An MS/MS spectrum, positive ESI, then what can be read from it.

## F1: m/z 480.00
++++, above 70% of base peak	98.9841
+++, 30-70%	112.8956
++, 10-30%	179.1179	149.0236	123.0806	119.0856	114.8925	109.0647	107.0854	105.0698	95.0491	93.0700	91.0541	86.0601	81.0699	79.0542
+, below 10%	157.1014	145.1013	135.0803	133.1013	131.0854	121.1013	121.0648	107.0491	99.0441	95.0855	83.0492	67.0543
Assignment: Reads as inorganic or metal-containing ion. This scan alone may not settle the call. Elutes at 11.7 min.

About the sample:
Organism listed for the study: Water
Method: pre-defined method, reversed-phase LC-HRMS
Material: drinking water passive sampler extract
Keywords: Network
